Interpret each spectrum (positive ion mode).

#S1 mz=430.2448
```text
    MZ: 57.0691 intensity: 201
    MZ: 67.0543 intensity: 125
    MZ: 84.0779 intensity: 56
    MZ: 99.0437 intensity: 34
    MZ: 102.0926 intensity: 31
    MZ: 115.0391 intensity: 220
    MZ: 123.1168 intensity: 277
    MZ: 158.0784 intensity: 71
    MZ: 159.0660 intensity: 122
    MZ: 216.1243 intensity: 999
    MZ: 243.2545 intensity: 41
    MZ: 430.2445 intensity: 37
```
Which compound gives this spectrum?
[M+H]+ of C21H35NO8, probably COC(=O)CCC(=O)OCCN1C(C)(C)CC(OC(=O)CCC(=O)OC)CC1(C)C. Confidence 0.75. tR 13.0 min.
Peak assignments: m/z 57.0691 C4H9+ | m/z 67.0543 C5H7+ | m/z 115.0391 C5H7O3+ from *C(=O)CCC(=O)OC | m/z 123.1168 C9H15+ | m/z 159.0660 C7H11O4+ from *CCOC(=O)CCC(=O)OC | m/z 216.1243 C10H18NO4+ | m/z 430.2445 C21H36NO8+ precursor
Structure candidates for C21H35NO8 [M+H]+, most likely first: COC(=O)CCC(=O)OCCN1C(C)(C)CC(OC(=O)CCC(=O)OC)CC1(C)C: 0.75 | none of these: 0.25

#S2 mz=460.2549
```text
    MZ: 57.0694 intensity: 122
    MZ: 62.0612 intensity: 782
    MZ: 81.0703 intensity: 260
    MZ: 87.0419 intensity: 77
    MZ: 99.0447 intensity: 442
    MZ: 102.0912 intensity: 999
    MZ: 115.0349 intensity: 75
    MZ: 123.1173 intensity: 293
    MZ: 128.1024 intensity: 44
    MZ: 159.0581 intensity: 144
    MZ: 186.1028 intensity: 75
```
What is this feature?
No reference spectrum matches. No formula scored well. By mass alone: 123.1173 C9H15+, 81.0703 C6H9+, 62.0612 C2H8NO+, 57.0694 C4H9+. tR 13.0 min.

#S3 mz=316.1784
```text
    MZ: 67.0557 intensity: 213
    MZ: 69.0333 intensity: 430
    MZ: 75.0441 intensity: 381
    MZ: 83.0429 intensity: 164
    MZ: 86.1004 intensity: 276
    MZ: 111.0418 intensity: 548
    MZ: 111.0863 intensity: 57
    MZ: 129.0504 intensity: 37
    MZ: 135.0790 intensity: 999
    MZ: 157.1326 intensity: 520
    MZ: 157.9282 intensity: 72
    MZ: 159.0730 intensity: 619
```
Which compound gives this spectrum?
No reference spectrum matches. No formula scored well. By mass alone: 75.0441 C3H7O2+, 67.0557 C5H7+. tR 13.0 min.

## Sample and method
Species: Streptomyces sp.
Acquired on: 6530A Q-TOF LC/MS
Run details: latitude and longitude as deposited: 18.06 N, 89.48 W
Data set: Mexican Actinobacterial Isolates
Keywords: Streptomyces, Nocardia, Natural products
Repository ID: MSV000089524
